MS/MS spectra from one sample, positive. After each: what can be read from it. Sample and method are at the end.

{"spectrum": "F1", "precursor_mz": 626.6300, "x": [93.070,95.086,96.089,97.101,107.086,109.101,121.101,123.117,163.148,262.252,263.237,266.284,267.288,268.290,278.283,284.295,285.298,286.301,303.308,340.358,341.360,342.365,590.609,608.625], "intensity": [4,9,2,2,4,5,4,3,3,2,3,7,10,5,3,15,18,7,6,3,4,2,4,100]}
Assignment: Small ions: 109.101 C8H13+, 95.086 C7H11+. No formula scored well. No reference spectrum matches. Elutes at 64.4 min.

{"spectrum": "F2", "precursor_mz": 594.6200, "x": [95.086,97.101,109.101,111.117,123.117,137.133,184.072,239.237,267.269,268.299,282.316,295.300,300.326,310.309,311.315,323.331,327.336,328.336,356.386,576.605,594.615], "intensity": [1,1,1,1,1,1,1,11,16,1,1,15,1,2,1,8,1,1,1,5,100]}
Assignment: Tentative formulas, best first: C39H80NO2+ (91% of fragment height). If right, neutral C39H79NO2, [M+H]+. If C39H80NO2+: main product ions: 576.605 C39H78NO+, 323.331 C22H43O+, 310.309 C20H40NO+, 300.326 C19H42NO+, 295.300 C20H39O+, 267.269 C18H35O+, 239.237 C16H31O+, 123.117 C9H15+, 111.117 C8H15+, 109.101 C8H13+, 97.101 C7H13+, 95.086 C7H11+. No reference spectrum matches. Elutes at 64.4 min.

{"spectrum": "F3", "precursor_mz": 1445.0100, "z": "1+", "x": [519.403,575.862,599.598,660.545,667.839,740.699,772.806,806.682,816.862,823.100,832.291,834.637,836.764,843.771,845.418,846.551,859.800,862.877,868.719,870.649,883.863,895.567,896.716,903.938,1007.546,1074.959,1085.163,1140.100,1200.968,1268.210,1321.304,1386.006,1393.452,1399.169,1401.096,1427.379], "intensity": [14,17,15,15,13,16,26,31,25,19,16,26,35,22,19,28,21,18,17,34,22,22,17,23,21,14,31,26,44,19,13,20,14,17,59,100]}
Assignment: Ion formula probably C79H146NO17P2+. The selected precursor is its M+2 isotope peak. Elutes at 64.7 min.

{"spectrum": "F4", "precursor_mz": 810.5905, "z": "1+", "x": [184.077,337.269,388.371,390.349,392.361,419.422,420.482,421.450,472.418,474.469,669.747,750.716,751.652,792.724], "intensity": [89,3,2,5,45,17,5,3,2,34,100,5,21,17], "label": ["C12H10NO+","","","","","","","","","C32H60NO+","","","",""]}
Assignment: Ion formula probably C44H86NNaO8P+. Another ion of the same compound would help confirm this. Confidence 0.56. Elutes at 63.9 min.

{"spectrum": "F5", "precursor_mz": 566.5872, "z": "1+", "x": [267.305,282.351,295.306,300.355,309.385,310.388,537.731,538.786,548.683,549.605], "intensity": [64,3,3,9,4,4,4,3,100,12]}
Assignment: Composition C37H76NO2+; not identified further. This scan alone may not settle the call. Elutes at 64.2 min.

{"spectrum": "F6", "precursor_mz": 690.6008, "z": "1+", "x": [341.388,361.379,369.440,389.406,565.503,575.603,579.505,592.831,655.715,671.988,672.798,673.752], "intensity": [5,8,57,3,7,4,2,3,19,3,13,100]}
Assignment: Ion formula probably C43H80NO5+. This scan alone may not settle the call. Some main peaks are unassigned, so the spectrum may be mixed. Elutes at 63.8 min.

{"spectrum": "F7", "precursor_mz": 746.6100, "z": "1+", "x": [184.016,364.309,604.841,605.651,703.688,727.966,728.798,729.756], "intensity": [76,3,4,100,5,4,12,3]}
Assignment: Tentative formulas, best first: C42H85NO7P+ (57% of fragment height). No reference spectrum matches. Elutes at 64.6 min.

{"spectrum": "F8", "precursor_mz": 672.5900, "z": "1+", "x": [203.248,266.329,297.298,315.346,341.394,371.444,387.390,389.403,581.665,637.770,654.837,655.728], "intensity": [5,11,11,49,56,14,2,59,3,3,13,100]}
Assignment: Ion formula probably C43H78NO4+. Another ion of the same compound would help confirm this. Some main peaks are unassigned, so the spectrum may be mixed. Elutes at 63.1 min.

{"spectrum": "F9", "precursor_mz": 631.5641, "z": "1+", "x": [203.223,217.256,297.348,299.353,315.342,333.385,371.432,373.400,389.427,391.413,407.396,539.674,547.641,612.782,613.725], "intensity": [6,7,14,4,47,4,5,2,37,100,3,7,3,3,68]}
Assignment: Composition C41H75O4+; not identified further. This scan alone may not settle the call. Elutes at 63.0 min.

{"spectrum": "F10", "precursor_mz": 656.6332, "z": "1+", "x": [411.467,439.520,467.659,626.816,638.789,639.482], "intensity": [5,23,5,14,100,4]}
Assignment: Ion formula probably C44H82NO2+. This scan alone may not settle the call. Some main peaks are unassigned, so the spectrum may be mixed. Elutes at 64.1 min.

{"spectrum": "F11", "precursor_mz": 650.6432, "z": "1+", "x": [95.086,109.101,266.284,284.295,302.305,349.347,366.373,614.623,632.634,650.643], "intensity": [3,2,19,38,9,2,3,7,100,2], "label": ["","","C18H36N+","C18H38NO+","C18H40NO2+","","","C42H80NO+","C42H82NO2+","C42H84NO3+ (precursor)"]}
Assignment: Tentatively the lipid Cer 42:1;O2 (C42H83NO3, [M+H]+). Confidence 0.67. Elutes at 64.4 min.

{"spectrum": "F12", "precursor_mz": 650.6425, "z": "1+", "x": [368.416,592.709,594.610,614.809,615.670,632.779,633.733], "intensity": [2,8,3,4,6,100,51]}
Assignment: Composition C42H84NO3+; not identified further. This scan alone may not settle the call. Elutes at 63.4 min.

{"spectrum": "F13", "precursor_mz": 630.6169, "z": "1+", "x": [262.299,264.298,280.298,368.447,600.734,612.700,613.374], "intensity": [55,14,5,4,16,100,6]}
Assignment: Composition C42H80NO2+; not identified further. This scan alone may not settle the call. Some main peaks are unassigned, so the spectrum may be mixed. Elutes at 64.5 min.

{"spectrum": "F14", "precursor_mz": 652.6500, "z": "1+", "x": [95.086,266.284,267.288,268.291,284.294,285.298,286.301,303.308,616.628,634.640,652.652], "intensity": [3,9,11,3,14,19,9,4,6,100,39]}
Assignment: Composition C42H84NO3+; not identified further. The selected precursor is its M+2 isotope peak. Elutes at 64.4 min.

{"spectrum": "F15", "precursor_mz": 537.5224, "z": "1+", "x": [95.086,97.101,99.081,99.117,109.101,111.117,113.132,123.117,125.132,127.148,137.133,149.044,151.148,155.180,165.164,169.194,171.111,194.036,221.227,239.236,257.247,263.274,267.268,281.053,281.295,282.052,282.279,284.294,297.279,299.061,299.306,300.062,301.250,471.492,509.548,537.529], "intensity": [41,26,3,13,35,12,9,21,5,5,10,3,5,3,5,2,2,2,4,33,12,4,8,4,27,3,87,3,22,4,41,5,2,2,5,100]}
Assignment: Small ions: 165.164 C12H21+, 151.148 C11H19+, 137.133 C10H17+, 127.148 C9H19+, 125.132 C9H17+, 123.117 C9H15+, 113.132 C8H17+, 111.117 C8H15+, 109.101 C8H13+, 99.117 C7H15+, 97.101 C7H13+, 95.086 C7H11+. No formula scored well. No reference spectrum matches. Elutes at 63.2 min.

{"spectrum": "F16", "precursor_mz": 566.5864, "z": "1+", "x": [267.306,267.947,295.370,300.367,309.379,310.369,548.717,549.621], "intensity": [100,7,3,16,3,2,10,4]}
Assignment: Tentative formulas, best first: C37H76NO2+ (34% of fragment height). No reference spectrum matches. Elutes at 62.9 min.

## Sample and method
Organism: Mus musculus; MERS coronavirus
Instrument: LTQ Orbitrap Velos
Preparation in this study: MPLEx chloroform/methanol extraction of lung homogenate; lipid (organic) phase analysed by LC-MS/MS on an LTQ Orbitrap Velos, positive mode, HSS T3 column.
Treatment: icMERS-CoV MA1 infection, 5x10^6 pfu
Strain: C57BL/6J-hDPP4
Material: lung
Method: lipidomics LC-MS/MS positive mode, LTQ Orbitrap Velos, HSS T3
Time: day 7
Dose: 5x10^6 pfu
Dataset: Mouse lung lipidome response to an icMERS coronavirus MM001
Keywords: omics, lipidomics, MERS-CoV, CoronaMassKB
